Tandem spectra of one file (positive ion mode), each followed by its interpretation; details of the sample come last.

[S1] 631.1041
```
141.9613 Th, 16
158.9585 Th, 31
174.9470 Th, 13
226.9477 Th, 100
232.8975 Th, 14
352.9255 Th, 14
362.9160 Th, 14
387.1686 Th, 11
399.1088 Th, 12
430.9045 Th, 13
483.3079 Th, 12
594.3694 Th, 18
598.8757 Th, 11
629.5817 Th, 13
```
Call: Reads as inorganic or metal-containing ion. (p = 0.65). Elutes at 668 s.

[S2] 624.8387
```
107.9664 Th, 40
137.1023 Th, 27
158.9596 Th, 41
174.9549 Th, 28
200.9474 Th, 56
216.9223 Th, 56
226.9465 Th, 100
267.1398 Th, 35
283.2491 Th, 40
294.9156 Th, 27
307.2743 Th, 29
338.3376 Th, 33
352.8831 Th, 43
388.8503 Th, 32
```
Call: Reads as inorganic or metal-containing ion. (p = 0.65). Elutes at 647 s.

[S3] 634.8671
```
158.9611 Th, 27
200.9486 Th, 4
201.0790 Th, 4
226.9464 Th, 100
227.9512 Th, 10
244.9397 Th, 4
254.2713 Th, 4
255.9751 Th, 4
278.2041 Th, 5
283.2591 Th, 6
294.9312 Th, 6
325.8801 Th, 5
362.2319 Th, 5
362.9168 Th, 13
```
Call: Reads as inorganic or metal-containing ion. (p = 0.65). Elutes at 659 s.

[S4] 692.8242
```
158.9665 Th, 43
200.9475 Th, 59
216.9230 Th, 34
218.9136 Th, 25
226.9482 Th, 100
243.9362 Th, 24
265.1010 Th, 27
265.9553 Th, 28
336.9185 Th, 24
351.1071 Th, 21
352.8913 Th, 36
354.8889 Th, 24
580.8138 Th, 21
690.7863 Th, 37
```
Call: Reads as inorganic or metal-containing ion. (p = 0.65). Elutes at 644 s.

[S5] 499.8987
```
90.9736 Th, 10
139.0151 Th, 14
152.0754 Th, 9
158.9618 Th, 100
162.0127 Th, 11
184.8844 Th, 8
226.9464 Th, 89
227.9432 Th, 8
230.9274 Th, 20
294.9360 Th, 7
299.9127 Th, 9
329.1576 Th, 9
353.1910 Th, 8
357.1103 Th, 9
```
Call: Reads as inorganic or metal-containing ion. (p = 0.65). Elutes at 651 s.

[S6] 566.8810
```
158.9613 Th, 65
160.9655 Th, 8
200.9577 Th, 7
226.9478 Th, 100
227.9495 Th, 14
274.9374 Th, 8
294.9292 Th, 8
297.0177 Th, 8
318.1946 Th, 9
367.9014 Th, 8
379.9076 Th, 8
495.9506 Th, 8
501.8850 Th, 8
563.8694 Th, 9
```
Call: Reads as inorganic or metal-containing ion. (p = 0.65). Elutes at 651 s.

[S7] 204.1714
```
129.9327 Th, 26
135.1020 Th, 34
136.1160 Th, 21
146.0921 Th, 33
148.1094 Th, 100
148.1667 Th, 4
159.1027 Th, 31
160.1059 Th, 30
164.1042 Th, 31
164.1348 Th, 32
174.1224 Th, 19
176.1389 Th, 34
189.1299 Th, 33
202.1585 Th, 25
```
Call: Precursor loses C2H4 to 176.1389. Elutes at 655 s.

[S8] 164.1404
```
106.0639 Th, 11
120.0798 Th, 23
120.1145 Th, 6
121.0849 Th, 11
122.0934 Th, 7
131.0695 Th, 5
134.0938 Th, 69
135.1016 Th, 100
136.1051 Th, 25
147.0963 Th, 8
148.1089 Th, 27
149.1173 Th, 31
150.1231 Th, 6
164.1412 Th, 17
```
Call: Candidate ion formulas, none certain: C6H18N3O2+ (score 0.23, explains 51%). Elutes at 649 s.

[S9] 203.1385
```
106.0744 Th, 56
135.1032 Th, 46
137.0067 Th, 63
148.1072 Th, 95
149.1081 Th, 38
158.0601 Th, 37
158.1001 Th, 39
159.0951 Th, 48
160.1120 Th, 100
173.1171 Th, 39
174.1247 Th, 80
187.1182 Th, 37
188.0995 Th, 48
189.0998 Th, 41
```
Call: Not annotated. Elutes at 639 s.

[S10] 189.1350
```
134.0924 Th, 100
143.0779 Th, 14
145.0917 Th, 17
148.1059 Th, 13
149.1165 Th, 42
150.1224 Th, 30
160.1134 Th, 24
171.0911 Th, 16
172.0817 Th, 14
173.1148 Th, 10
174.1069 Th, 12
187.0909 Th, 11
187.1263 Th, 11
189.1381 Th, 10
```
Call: Unknown. Elutes at 680 s.

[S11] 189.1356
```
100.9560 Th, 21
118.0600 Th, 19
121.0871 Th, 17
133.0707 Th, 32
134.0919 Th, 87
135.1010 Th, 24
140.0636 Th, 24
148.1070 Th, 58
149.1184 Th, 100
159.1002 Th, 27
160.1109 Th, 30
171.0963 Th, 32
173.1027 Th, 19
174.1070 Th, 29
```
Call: Unassigned. Elutes at 643 s.

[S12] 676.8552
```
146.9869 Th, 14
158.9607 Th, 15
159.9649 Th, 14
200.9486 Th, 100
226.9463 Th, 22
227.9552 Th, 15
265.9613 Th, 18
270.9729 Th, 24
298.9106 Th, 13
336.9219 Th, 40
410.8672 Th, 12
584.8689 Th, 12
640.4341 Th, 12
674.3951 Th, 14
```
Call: Reads as inorganic or metal-containing ion. (p = 0.65). Elutes at 641 s.

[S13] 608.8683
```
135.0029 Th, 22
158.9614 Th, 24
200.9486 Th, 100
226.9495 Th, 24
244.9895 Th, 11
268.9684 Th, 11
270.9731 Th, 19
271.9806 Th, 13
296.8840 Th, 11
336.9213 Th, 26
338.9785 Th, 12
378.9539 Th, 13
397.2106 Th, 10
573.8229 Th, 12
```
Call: Reads as inorganic or metal-containing ion. (p = 0.65). Elutes at 659 s.

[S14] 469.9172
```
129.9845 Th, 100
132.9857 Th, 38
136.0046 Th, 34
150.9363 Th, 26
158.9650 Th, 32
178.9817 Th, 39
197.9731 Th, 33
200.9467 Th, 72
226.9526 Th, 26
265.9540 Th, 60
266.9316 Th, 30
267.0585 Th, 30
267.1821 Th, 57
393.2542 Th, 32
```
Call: Reads as inorganic or metal-containing ion. (p = 0.65). Elutes at 644 s.

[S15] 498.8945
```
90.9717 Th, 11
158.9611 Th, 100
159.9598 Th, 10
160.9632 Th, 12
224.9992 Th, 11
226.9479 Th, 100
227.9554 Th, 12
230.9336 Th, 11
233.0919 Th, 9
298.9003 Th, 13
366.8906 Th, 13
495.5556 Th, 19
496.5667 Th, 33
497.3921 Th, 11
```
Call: Reads as inorganic or metal-containing ion. (p = 0.65). Elutes at 658 s.

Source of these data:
Instrument: maXis
Study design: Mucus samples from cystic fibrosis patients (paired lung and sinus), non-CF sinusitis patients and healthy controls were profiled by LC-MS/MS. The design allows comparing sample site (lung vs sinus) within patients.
Run type: blank
Study: CF sinusitis samples
Tags: cystic fibrosis, sinusitis, sputum
MassIVE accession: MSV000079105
